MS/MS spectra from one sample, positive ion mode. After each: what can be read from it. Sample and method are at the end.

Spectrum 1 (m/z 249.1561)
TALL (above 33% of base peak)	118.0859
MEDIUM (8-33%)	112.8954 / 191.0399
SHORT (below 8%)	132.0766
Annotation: Candidate ion formulas, none certain: C9H21N4O4+ (53% of fragment height). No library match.

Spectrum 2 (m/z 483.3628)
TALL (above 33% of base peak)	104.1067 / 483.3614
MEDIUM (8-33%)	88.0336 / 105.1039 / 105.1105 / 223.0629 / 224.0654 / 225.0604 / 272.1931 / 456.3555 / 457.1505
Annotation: Ion formula probably C24H53NO6P+. The selected precursor is its M+1 isotope peak.

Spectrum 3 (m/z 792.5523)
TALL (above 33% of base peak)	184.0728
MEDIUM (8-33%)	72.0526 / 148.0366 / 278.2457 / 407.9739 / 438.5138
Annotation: Ion formula probably C45H79NO8P+. Class: Glycerophospholipids. Confidence 0.87.
Peak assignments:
  m/z 184.0728 C5H15NO4P+
  m/z 278.2457 C18H32NO+

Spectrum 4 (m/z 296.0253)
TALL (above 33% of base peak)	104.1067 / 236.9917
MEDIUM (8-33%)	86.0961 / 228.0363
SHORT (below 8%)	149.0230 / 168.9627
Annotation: Formula: undetermined. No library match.

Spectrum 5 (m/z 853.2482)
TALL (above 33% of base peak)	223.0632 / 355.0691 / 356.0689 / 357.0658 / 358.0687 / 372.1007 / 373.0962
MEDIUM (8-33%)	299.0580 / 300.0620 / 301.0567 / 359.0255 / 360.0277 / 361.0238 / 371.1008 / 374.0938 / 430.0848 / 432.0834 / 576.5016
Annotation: Formula: undetermined. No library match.

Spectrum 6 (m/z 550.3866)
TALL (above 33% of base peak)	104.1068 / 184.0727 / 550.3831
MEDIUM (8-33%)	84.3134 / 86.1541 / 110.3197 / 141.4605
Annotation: C28H57NO7P+; most likely C28H56NO7P as [M+H]+. No structure assigned. Confidence 0.88.
Peak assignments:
  m/z 104.1068 C5H14NO+
  m/z 184.0727 C5H15NO4P+
  m/z 550.3831 precursor

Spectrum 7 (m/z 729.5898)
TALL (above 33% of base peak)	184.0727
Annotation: C41H82N2O6P+; most likely C41H81N2O6P as [M+H]+. No structure assigned. Confidence 0.88.
Peak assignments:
  m/z 184.0727 C5H15NO4P+

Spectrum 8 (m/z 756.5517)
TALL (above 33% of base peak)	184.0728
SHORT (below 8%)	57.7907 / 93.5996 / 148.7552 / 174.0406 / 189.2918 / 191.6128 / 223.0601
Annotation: C42H79NO8P+; most likely C42H78NO8P as [M+H]+. No structure assigned. Confidence 0.91.
Peak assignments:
  m/z 184.0728 C5H15NO4P+
  m/z 223.0601 C11H11O5+

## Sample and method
Species: Homo sapiens
Acquired on: Thermo Q Exactive Orbitrap
Strain: CWR22res
Genotype: empty vector control
Extract: butanol-methanol 1:1
Material: prostate cancer cells
This injection: condition: CWR22res_EV; chromatography: Reversed phase; Acquity CSH C18 (100 x 2.1mm, 1.7um)
Dataset: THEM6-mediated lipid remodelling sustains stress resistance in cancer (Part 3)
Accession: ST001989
